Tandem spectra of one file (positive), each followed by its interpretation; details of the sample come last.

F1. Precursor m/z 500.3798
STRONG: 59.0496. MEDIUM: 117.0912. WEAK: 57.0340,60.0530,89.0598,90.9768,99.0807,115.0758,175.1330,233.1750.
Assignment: [M+NH4]+ of C24H50O9, probably PPG (8), CC(O)COC(C)COC(C)COC(C)COC(C)COC(C)COC(C)COC(C)CO. Likely class: Organooxygen compounds. (p = 0.72). RT 296 s.
Ranked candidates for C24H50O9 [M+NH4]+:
  PPG (8), CC(O)COC(C)COC(C)COC(C)COC(C)COC(C)COC(C)COC(C)CO (0.72)
  CC(O)COC(C)COC(C)COC(C)COCC(C)OCC(C)OCC(C)OCC(C)O (0.06)
  other (0.22)
Assigned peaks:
  57.0340 C3H5O+
  59.0496 C3H7O+
  115.0758 C6H11O2+
  117.0912 C6H13O2+
  175.1330 C9H19O3+

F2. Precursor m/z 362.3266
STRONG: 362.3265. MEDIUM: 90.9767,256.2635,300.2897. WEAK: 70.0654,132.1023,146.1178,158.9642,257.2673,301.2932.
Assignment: [M+H]+ of C20H43NO4; a weak lead is CCCCCCCCCCCCN(CCOCCO)CCOCCO or something close to it. (p = 0.51). RT 298 s.
Ranked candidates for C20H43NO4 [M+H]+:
  CCCCCCCCCCCCN(CCOCCO)CCOCCO (0.51)
  other (0.49)
Assigned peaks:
  70.0654 C4H8N+
  132.1023 C6H14NO2+
  146.1178 C7H16NO2+
  256.2635 C16H34NO+
  300.2897 C18H38NO2+ (C2H6O2 lost)
  362.3265 C20H44NO4+ (precursor)

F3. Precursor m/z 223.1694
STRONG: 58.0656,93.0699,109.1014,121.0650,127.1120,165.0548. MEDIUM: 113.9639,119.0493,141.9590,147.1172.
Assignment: Likely formula C14H22O2 ([M+H]+, ion C14H23O2+). (p = 0.90). RT 298 s.
Assigned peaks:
  93.0699 C7H9+
  109.1014 C8H13+
  119.0493 C8H7O+
  121.0650 C8H9O+
  127.1120 C8H15O+ (C6H8O lost)
  147.1172 C11H15+ (C3H8O2 lost)

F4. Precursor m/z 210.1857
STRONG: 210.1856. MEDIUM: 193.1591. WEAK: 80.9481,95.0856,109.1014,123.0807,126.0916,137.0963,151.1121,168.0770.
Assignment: Ion formula C13H24NO+; adduct and structure open. This scan alone may not settle the call. (p = 0.91). RT 298 s.
Assigned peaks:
  95.0856 C7H11+
  109.1014 C8H13+
  126.0916 C7H12NO+ (C6H12 lost)
  137.0963 C9H13O+ (C4H11N lost)
  151.1121 C10H15O+ (C3H9N lost)
  193.1591 C13H21O+ (NH3 lost)
  210.1856 C13H24NO+ (precursor)

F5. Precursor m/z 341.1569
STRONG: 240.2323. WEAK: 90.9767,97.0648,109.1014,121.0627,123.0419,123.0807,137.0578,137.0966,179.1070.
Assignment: Tentative composition C15H26NaO7+. This ion alone may not settle the call. Some main peaks are unassigned, so the spectrum may be mixed. RT 300 s.

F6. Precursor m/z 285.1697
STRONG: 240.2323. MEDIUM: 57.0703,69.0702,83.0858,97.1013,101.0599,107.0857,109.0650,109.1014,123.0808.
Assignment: Tentative composition C15H25O5+. This ion alone may not settle the call. (p = 0.87). RT 301 s.
Assigned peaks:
  57.0703 C4H9+
  69.0702 C5H9+
  83.0858 C6H11+
  97.1013 C7H13+
  101.0599 C5H9O2+
  107.0857 C8H11+
  109.0650 C7H9O+
  109.1014 C8H13+

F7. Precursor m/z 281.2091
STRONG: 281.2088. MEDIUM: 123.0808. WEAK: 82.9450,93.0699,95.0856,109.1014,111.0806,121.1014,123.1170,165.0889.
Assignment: No formula scored well. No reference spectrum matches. RT 303 s.

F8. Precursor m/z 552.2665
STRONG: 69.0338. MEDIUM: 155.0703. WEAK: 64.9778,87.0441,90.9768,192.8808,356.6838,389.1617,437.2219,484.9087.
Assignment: By mass alone: 155.0703 C8H11O3+, 87.0441 C4H7O2+, 69.0338 C4H5O+. No formula scored well. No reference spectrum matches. RT 304 s.

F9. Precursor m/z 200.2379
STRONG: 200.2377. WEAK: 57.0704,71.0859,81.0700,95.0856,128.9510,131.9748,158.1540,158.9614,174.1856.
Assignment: By mass alone: 71.0859 C5H11+, 57.0704 C4H9+. No formula scored well. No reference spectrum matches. RT 305 s.

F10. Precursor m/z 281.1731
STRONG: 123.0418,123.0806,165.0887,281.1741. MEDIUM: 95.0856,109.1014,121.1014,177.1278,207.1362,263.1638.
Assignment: Losses from the precursor: H2O to 263.1638. By mass alone: 121.1014 C9H13+, 109.1014 C8H13+, 95.0856 C7H11+. No formula scored well. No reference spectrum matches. RT 305 s.

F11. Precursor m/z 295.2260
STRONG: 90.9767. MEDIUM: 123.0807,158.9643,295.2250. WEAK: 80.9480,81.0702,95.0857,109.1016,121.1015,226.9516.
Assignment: Tentative composition C18H31O3+. This scan alone may not settle the call. Some main peaks are unassigned, so the spectrum may be mixed. RT 306 s.

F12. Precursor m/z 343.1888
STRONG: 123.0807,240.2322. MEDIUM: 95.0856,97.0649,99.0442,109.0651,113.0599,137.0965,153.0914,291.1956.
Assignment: By mass alone: 153.0914 C9H13O2+, 137.0965 C9H13O+, 113.0599 C6H9O2+, 109.0651 C7H9O+, 99.0442 C5H7O2+, 97.0649 C6H9O+, 95.0856 C7H11+. No formula scored well. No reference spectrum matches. RT 306 s.

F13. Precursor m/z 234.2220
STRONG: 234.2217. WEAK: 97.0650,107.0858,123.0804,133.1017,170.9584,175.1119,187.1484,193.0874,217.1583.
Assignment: Tentative composition C16H28N+. RT 307 s.

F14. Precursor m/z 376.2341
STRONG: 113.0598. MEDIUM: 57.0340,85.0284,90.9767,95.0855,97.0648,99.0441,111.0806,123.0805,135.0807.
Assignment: Likely formula C18H30O7 ([M+NH4]+, ion C18H34NO7+). (p = 0.90). RT 309 s.
Assigned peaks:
  57.0340 C3H5O+
  85.0284 C4H5O2+
  95.0855 C7H11+
  97.0648 C6H9O+
  99.0441 C5H7O2+
  111.0806 C7H11O+
  113.0598 C6H9O2+
  135.0807 C9H11O+

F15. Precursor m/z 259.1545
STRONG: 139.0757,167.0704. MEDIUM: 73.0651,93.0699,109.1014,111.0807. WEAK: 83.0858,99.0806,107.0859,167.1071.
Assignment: Tentative composition C13H23O5+. (p = 0.57). RT 315 s.
Assigned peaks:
  73.0651 C4H9O+
  83.0858 C6H11+
  93.0699 C7H9+
  99.0806 C6H11O+
  107.0859 C8H11+
  109.1014 C8H13+
  111.0807 C7H11O+
  139.0757 C8H11O2+
  167.1071 C10H15O2+ (C3H8O3 lost)

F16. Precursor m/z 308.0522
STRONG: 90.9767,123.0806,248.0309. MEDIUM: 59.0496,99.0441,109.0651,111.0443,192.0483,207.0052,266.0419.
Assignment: Losses from the precursor: C2H2O to 266.0419, C2H4O2 to 248.0309. By mass alone: 111.0443 C6H7O2+, 109.0651 C7H9O+, 99.0441 C5H7O2+, 59.0496 C3H7O+. No formula scored well. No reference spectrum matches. RT 315 s.

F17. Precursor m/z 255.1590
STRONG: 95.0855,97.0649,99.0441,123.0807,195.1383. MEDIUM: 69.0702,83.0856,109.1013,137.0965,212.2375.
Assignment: Likely formula C14H22O4 ([M+H]+, ion C14H23O4+). (p = 0.87). RT 316 s.
Assigned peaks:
  69.0702 C5H9+
  83.0856 C6H11+
  95.0855 C7H11+
  97.0649 C6H9O+
  99.0441 C5H7O2+
  109.1013 C8H13+
  137.0965 C9H13O+
  195.1383 C12H19O2+ (C2H4O2 lost)

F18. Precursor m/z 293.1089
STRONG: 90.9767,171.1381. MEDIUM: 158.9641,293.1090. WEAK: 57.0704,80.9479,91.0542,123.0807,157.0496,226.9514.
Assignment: By mass alone: 91.0542 C7H7+, 57.0704 C4H9+. No formula scored well. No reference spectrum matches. RT 317 s.

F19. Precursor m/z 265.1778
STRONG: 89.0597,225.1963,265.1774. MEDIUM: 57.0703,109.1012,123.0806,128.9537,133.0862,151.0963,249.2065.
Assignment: By mass alone: 133.0862 C6H13O3+, 109.1012 C8H13+, 89.0597 C4H9O2+, 57.0703 C4H9+. Commonly read as 133.0862 (polyethylene glycol unit), 89.0597 (polyethylene glycol unit), though other structures fit. No formula scored well. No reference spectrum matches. RT 318 s.

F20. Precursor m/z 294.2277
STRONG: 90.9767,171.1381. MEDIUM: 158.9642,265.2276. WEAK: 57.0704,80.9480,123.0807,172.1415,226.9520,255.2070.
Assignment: Likely formula C14H28O5 ([M+NH4]+, ion C14H32NO5+). Some main peaks are unassigned, so the spectrum may be mixed. RT 319 s.

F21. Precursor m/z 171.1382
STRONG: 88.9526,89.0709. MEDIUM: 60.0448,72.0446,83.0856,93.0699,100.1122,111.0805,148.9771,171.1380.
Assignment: Tentative composition C10H19O2+. Some main peaks are unassigned, so the spectrum may be mixed. RT 319 s.

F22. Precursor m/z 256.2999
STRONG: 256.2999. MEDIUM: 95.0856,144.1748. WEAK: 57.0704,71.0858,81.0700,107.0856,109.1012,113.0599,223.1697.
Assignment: Tentative composition C17H38N+. RT 320 s.

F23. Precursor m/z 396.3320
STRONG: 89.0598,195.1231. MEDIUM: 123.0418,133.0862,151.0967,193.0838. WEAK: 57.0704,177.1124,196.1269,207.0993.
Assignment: Likely formula C20H42O6 ([M+NH4]+, ion C20H46NO6+). (p = 0.89). RT 320 s.
Ranked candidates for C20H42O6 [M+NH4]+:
  OCCCCCCCCCCCCOCCOCCOCCOCCO (0.11)
  CCCCCCCCCCCC(O)OCCOCCOCCOCCO (in silico) (0.03)
  other (0.86)
Assigned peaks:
  57.0704 C4H9+
  89.0598 C4H9O2+
  133.0862 C6H13O3+
  151.0967 C6H15O4+
  177.1124 C8H17O4+
  195.1231 C8H19O5+

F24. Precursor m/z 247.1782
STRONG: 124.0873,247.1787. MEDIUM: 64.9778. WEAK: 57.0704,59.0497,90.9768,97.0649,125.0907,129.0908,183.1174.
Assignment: By mass alone: 97.0649 C6H9O+, 59.0497 C3H7O+, 57.0704 C4H9+. No formula scored well. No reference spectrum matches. RT 323 s.

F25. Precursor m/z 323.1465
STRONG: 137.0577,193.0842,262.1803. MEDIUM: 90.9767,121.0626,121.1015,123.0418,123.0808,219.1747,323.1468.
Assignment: Tentative composition C15H24NaO6+. (p = 0.78). RT 323 s.
Assigned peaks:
  121.0626 C6H10NaO+
  121.1015 C9H13+
  123.0418 C5H8NaO2+
  137.0577 C6H10NaO2+
  193.0842 C9H14NaO3+
  323.1468 C15H24NaO6+ (precursor)

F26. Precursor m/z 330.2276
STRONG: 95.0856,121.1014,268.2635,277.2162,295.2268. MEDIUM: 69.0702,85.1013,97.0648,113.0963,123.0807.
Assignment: Likely formula C17H28O5 ([M+NH4]+, ion C17H32NO5+). This scan alone may not settle the call. (p = 0.78). RT 323 s.
Assigned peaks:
  69.0702 C5H9+
  85.1013 C6H13+
  95.0856 C7H11+
  97.0648 C6H9O+
  113.0963 C7H13O+
  121.1014 C9H13+

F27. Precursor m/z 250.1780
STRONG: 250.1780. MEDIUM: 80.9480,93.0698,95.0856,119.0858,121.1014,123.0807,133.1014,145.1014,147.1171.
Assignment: [M+Na]+ of C13H25NO2; a weak lead is 13-aminotridec-8-enoic acid, NCCCCC=CCCCCCCC(=O)O or something close to it. Likely class: Fatty Acyls. This ion alone may not settle the call. (p = 0.61). RT 323 s.
Assigned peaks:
  93.0698 C7H9+
  95.0856 C7H11+
  119.0858 C9H11+
  121.1014 C9H13+
  133.1014 C10H13+
  145.1014 C11H13+
  147.1171 C11H15+
  250.1780 C13H25NNaO2+ (precursor)

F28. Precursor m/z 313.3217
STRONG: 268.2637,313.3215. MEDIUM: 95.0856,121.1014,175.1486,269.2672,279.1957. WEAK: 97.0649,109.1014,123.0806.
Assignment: Likely formula C19H40N2O ([M+H]+, ion C19H41N2O+). (p = 0.81). RT 324 s.
Ranked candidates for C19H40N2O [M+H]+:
  N-[3-(dimethylamino)propyl]tetradecanamide, CCCCCCCCCCCCCC(=O)NCCCN(C)C (0.20)
  other (0.80)
Assigned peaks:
  95.0856 C7H11+
  97.0649 C6H9O+
  109.1014 C8H13+
  121.1014 C9H13+
  268.2637 C17H34NO+ (C2H7N lost)
  313.3215 C19H41N2O+ (precursor)

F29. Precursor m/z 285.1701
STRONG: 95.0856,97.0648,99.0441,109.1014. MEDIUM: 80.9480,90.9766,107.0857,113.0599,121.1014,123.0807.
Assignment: Likely formula C15H24O5 ([M+H]+, ion C15H25O5+). (p = 0.70). RT 324 s.
Assigned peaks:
  95.0856 C7H11+
  97.0648 C6H9O+
  99.0441 C5H7O2+
  107.0857 C8H11+
  109.1014 C8H13+
  113.0599 C6H9O2+
  121.1014 C9H13+

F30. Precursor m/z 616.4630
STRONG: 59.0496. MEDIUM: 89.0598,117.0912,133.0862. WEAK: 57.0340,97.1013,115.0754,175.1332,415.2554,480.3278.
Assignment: Tentatively PPG (10), CC(O)COC(C)COC(C)COC(C)COC(C)COC(C)COC(C)COC(C)COC(C)COC(C)CO (C30H62O11, [M+NH4]+). Likely class: Organooxygen compounds. (p = 0.58). RT 328 s.
Ranked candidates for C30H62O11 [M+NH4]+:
  PPG (10), CC(O)COC(C)COC(C)COC(C)COC(C)COC(C)COC(C)COC(C)COC(C)COC(C)CO (0.58)
  other (0.42)
Assigned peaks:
  57.0340 C3H5O+
  59.0496 C3H7O+
  89.0598 C4H9O2+
  97.1013 C7H13+
  115.0754 C6H11O2+
  117.0912 C6H13O2+
  133.0862 C6H13O3+
  175.1332 C9H19O3+
  415.2554 C18H39O10+

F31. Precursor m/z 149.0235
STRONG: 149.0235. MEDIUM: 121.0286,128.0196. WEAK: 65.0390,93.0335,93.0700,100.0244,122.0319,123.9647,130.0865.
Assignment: Ion formula C8H5O3+; adduct and structure open. RT 329 s.

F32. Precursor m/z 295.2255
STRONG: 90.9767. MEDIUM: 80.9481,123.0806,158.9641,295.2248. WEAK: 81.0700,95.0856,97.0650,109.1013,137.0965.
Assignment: By mass alone: 137.0965 C9H13O+, 109.1013 C8H13+, 97.0650 C6H9O+, 95.0856 C7H11+, 81.0700 C6H9+. No formula scored well. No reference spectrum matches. RT 331 s.

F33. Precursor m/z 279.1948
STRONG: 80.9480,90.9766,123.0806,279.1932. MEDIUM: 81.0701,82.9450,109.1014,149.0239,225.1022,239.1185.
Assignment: By mass alone: 109.1014 C8H13+, 81.0701 C6H9+. No formula scored well. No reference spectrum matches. RT 331 s.

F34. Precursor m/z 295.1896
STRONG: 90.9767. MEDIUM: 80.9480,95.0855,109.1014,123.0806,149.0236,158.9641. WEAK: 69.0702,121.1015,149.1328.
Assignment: Losses from the precursor: C6H10O4 to 149.1328. By mass alone: 149.1328 C11H17+, 121.1015 C9H13+, 109.1014 C8H13+, 95.0855 C7H11+, 69.0702 C5H9+. No formula scored well. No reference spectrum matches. RT 333 s.

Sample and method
Mass spectrometer: Q Exactive
Run type: blank
Data set: Nicotine Feeding Response Metabolomics
Tags: nicotine, untargetted metabolomics
Repository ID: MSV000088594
